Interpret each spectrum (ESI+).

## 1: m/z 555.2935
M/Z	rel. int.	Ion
98.9843	115	H4O4P+
109.1019	33
155.0101	999	C3H8O5P+
156.0169	45
239.2358	145
313.2733	324	C19H37O3+
314.2768	71
317.0598	58
393.2385	36
401.2877	36
Assignment: Likely the lipid LPI 16:0 (C25H49O12P, [M+H-H2O]+). (p = 0.80). RT = 6.8 min

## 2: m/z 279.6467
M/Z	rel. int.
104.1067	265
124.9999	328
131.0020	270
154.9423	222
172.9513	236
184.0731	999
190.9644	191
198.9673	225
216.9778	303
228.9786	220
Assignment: Formula: undetermined. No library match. RT = 6.8 min

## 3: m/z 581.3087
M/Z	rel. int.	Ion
98.9849	73	H4O4P+
104.1066	76
135.1150	75
155.0098	999	C3H8O5P+
156.0143	71
247.2386	77
265.2532	195	C18H33O+
317.0616	95
339.2886	383	C21H39O3+
340.2894	108
Assignment: Tentatively the lipid LPI 18:1 (C27H51O12P, [M+H-H2O]+). This scan alone may not settle the call. (p = 0.51). RT = 7.0 min

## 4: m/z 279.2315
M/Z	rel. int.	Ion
67.0561	326
81.0713	665
93.0704	191	C7H9+
95.0863	999	C7H11+
107.0852	234	C8H11+
109.1020	410	C8H13+
131.0853	183	C10H11+
135.1179	171	C10H15+
149.1332	144	C11H17+
173.1326	158
Assignment: Likely the lipid FA 18:3 (C18H30O2, [M+H]+). (p = 0.81). RT = 7.1 min

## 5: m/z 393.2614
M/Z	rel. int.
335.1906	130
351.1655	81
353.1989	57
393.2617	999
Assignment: Ion formula C21H38NaO5+; adduct and structure open. Another ion of the same compound would help confirm this. RT = 7.1 min

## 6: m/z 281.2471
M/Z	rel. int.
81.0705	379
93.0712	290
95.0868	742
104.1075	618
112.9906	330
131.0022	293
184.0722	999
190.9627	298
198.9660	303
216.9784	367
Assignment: By mass alone: 81.0705 C6H9+. Formula: undetermined. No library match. RT = 7.2 min

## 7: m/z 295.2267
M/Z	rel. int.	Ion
81.0710	259	C6H9+
93.0708	416	C7H9+
95.0859	370	C7H11+
107.0857	339	C8H11+
135.1175	294	C10H15+
151.1120	999	C10H15O+
153.1267	252
161.1324	328	C12H17+
179.1435	984	C12H19O+
277.2169	270	C18H29O2+
Assignment: Likely formula C18H30O3 ([M+H]+, ion C18H31O3+). (p = 0.82). RT = 7.2 min

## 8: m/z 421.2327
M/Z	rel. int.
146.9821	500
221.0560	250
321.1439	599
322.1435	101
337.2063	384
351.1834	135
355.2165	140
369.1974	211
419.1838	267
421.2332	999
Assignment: Ion formula C18H39NaO7P+; adduct and structure open. This scan alone may not settle the call. RT = 7.3 min

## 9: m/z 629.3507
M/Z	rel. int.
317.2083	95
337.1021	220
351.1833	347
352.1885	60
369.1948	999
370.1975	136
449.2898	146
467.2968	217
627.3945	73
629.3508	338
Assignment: Ion formula C30H54NaO12+; adduct and structure open. This scan alone may not settle the call. RT = 7.4 min

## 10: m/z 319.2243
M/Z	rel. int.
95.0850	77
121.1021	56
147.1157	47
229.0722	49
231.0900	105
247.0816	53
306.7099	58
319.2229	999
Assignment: Ion formula C18H32NaO3+; adduct and structure open. Another ion of the same compound would help confirm this. RT = 7.6 min

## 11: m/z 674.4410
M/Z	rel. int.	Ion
184.0734	999	C5H15NO4P+
185.0782	47
270.3149	48	C18H40N+
671.3872	109
674.4445	76	precursor
Assignment: Best ion formula, uncertain: C35H65NO9P+. (p = 0.75). RT = 7.8 min

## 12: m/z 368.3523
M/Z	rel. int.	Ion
95.0886	15
97.1037	16
106.0499	15
109.1009	13
149.1345	16
307.2595	17
309.2784	999	C20H37O2+
310.2818	200
311.2821	32
368.3538	108	precursor
Assignment: Tentatively the lipid FA 18:1 ester of choline (C23H46NO2, [M]+). (p = 0.63). RT = 7.9 min

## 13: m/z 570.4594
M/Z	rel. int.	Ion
89.0623	224
133.0865	999	C6H13O3+
134.0899	132
177.1118	412	C8H17O4+
337.2005	109
371.2206	487
372.2285	160
393.2272	84
Assignment: Likely formula C29H60O9 ([M+NH4]+, ion C29H64NO9+). This scan alone may not settle the call. (p = 0.84). RT = 8.1 min.
Candidates for C29H60O9 [M+NH4]+, with the chance of each: CCCCCCCCCCCC(C)OCCOCCOCCOCCOCCOCCOCCOCCO: 22% | CCCCCCCCCCCCCOCCOCCOCCOCCOCCOCCOCCOCCO: 15% | not listed: 63%

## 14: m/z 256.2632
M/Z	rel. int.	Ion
88.0760	115	C4H10NO+
102.0906	55	C5H12NO+
116.1075	39	C6H14NO+
256.2637	999	precursor
Assignment: [M+H]+ of C16H33NO; probably Palmitamide, CCCCCCCCCCCCCCCC(N)=O or a near isomer. (p = 0.77). RT = 8.3 min.
Candidates for C16H33NO [M+H]+, with the chance of each: Palmitamide, CCCCCCCCCCCCCCCC(N)=O: 77% | not listed: 23%

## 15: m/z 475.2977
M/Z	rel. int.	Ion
147.1180	40	C11H15+
251.0464	862	C12H12O4P+
252.0495	124
307.1087	999	C16H20O4P+
308.1107	179
325.1217	44
363.1143	40
363.1722	962	C20H28O4P+
364.1767	184
419.2340	77	C24H36O4P+
Assignment: Likely formula C28H43O4P ([M+H]+, ion C28H44O4P+). Likely class: Organic phosphoric acids and derivatives. (p = 0.90). RT = 8.4 min.
Candidates for C28H43O4P [M+H]+, with the chance of each: bis(2,4-ditert-butylphenyl) hydrogen phosphate, CC(C)(C)c1ccc(OP(=O)(O)Oc2ccc(C(C)(C)C)cc2C(C)(C)C)c(C(C)(C)C)c1: 30% | bis(2,6-ditert-butylphenyl) hydrogen phosphate, CC(C)(C)c1cccc(C(C)(C)C)c1OP(=O)(O)Oc1c(C(C)(C)C)cccc1C(C)(C)C: 7% | CC(C)(C)CC(C)(C)c1ccc(OP(=O)(O)Oc2ccc(C(C)(C)CC(C)(C)C)cc2)cc1: 4% | bis(3,5-ditert-butylphenyl) hydrogen phosphate, CC(C)(C)c1cc(OP(=O)(O)Oc2cc(C(C)(C)C)cc(C(C)(C)C)c2)cc(C(C)(C)C)c1: 3% | not listed: 56%

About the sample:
Source given for the study: food metagenome
Instrument: maXis
Study design: Global FoodOmics survey of grain, nut, seed and legume foods, each extracted with ethanol and profiled by untargeted LC-MS/MS. The runs compare food types; no intervention is applied.
Preparation in this study: Standard ethanol extraction; C18 reversed-phase UHPLC; Bruker maXis Impact QTOF, positive polarity LC-MS/MS.
Method: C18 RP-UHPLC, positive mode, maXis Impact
Material: brown rice
Extract: ethanol
Study: GFOP - Food - Plate11 grain nut
Tags: Global FoodOmics, GFOP, food, grain, nut, metabolome
